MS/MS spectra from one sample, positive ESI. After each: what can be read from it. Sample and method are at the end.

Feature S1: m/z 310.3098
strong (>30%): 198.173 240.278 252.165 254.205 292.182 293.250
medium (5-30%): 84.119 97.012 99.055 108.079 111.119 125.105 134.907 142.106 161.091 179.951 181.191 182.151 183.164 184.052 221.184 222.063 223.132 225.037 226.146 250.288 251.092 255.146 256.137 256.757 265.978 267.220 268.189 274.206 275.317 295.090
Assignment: Precursor loses C2H4O2 to 250.288. Small ions: 99.055 C4H7N2O+. Eluted at 2085 s.

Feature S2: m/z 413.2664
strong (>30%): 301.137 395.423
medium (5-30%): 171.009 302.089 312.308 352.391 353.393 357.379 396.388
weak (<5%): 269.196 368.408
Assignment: Tentative composition C24H38NaO4+. Eluted at 2099 s.

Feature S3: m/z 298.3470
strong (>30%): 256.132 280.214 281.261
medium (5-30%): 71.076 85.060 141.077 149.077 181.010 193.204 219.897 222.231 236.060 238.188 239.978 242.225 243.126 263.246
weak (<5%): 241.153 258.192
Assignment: Tentative composition C20H44N+. Eluted at 2102 s.

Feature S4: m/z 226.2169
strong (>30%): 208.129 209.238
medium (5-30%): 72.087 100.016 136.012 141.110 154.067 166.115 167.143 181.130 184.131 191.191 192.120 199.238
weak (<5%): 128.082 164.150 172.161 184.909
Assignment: Precursor loses C3H9N to 167.143. Small ions: 167.143 C11H19O+. Eluted at 2108 s.

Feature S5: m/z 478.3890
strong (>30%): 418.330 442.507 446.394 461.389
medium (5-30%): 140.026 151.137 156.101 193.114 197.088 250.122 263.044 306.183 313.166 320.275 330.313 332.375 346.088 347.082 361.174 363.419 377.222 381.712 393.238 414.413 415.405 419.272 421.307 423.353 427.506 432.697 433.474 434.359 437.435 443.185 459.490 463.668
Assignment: Tentative composition C29H52NO4+. Eluted at 2110 s.

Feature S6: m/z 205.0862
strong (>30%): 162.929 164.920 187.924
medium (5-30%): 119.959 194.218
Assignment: Reads as inorganic or metal-containing ion. This scan alone may not settle the call. (p = 0.78). Eluted at 2111 s.

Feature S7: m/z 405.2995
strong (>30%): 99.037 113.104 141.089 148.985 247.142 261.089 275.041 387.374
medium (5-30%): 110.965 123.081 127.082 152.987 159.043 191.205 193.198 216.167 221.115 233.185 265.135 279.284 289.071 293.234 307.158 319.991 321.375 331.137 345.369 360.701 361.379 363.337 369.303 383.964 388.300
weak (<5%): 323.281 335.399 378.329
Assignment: Tentative composition C25H41O4+. This scan alone may not settle the call. Much of the strong signal is not assigned to this ion. Eluted at 2121 s.

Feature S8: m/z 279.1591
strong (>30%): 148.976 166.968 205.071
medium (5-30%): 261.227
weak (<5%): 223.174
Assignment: The ion is C16H23O4+. This scan alone may not settle the call. Much of the strong signal is not assigned to this ion. Eluted at 2126 s.

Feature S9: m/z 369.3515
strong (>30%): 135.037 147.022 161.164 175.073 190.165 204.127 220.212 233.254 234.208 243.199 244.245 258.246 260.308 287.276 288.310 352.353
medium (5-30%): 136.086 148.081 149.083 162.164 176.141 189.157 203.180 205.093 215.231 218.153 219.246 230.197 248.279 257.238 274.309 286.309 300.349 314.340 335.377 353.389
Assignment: The ion is C27H45+. This scan alone may not settle the call. Much of the strong signal is not assigned to this ion. Eluted at 2128 s.

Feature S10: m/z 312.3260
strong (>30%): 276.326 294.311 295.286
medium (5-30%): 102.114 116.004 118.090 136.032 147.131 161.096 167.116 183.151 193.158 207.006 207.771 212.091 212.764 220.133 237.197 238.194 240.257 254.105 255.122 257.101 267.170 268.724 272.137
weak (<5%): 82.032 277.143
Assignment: Tentative composition C20H42NO+. Eluted at 2129 s.

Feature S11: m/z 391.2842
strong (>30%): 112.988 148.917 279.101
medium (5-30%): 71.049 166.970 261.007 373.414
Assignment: Tentative composition C24H39O4+. Much of the strong signal is not assigned to this ion. Eluted at 2133 s.

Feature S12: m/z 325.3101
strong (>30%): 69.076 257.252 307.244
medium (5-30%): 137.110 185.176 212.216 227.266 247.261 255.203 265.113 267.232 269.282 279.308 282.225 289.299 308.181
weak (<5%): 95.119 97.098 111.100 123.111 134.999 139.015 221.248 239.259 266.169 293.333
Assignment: Tentative composition C21H41O2+. This scan alone may not settle the call. Much of the strong signal is not assigned to this ion. Eluted at 2135 s.

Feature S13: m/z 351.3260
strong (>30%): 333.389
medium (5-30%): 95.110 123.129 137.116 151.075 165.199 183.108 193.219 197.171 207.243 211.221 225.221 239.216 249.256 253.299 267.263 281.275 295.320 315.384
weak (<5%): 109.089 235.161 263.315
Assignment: The ion is C23H43O2+. This scan alone may not settle the call. Much of the strong signal is not assigned to this ion. Eluted at 2142 s.

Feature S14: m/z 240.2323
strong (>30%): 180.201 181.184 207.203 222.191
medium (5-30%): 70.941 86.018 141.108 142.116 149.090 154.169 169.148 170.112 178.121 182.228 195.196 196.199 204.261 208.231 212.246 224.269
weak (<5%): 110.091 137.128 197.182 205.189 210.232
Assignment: Tentative composition C15H30NO+. This scan alone may not settle the call. Much of the strong signal is not assigned to this ion. Eluted at 2148 s.

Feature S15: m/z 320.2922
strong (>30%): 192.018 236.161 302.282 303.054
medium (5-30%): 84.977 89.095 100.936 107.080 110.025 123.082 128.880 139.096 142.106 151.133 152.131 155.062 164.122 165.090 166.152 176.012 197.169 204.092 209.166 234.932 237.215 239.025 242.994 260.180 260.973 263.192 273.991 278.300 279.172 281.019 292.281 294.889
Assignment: Tentative composition C19H39NNaO+. This ion alone may not settle the call. Eluted at 2151 s.

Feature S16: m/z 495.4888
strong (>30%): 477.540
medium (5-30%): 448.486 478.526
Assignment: The ion is C31H63N2O2+. This scan alone may not settle the call. Much of the strong signal is not assigned to this ion. Eluted at 2155 s.

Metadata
Organism: Homo sapiens
Acquired on: LTQ Orbitrap Velos
Preparation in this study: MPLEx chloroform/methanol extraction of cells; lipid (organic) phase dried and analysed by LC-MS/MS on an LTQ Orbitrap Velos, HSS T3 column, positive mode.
Material: primary lung fibroblasts
Treatment: mock infection (no virus)
Time: 36 h
Method: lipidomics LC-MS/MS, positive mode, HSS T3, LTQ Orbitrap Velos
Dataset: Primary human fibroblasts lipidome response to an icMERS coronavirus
